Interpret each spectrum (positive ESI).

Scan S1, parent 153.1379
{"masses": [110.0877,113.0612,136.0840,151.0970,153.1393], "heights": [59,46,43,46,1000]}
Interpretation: Ion formula C9H17N2+; adduct and structure open. This scan alone may not settle the call. Retention 14.6 min.

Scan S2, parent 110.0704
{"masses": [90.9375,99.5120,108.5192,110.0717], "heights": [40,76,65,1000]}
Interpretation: Best ion formula, uncertain: C5H8N3+. This scan alone may not settle the call. Retention 14.6 min.

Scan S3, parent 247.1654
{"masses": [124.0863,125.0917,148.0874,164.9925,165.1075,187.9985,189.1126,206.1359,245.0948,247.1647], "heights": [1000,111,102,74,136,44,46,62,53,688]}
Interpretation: Ion formula C12H19N6+; adduct and structure open. This scan alone may not settle the call. (p = 0.97). Retention 14.6 min.
Annotated peaks: 247.1647 C12H19N6+ (precursor); 189.1126 C10H13N4+ loss of C2H6N2; 148.0874 C8H10N3+ loss of C4H9N3; 124.0863 C6H10N3+

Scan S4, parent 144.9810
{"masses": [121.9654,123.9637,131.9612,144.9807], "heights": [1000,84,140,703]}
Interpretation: Likely inorganic or metal-containing ion. (p = 0.80). Retention 14.6 min.

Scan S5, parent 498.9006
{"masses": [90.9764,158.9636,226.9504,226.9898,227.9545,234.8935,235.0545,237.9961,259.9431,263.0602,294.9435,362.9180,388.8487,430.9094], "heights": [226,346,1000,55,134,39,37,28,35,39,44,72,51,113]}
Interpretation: Likely inorganic or metal-containing ion. (p = 0.80). Retention 14.6 min.

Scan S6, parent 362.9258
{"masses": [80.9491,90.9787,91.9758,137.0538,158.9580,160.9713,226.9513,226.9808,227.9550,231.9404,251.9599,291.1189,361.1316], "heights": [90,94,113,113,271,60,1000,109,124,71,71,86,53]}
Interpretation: Likely inorganic or metal-containing ion. (p = 0.80). Retention 14.6 min.

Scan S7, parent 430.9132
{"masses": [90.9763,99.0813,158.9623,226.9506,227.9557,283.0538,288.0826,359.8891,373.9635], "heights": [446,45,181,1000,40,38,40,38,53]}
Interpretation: Likely inorganic or metal-containing ion. (p = 0.80). Retention 14.6 min.

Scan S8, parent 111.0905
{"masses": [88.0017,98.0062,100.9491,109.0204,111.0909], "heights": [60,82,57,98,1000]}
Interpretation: Best ion formula, uncertain: C6H11N2+. Retention 14.6 min.

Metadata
Sample origin: Citrus sinensis
MS platform: maXis 4G
Material: leaf
Extract: ethanol (100%)
Title: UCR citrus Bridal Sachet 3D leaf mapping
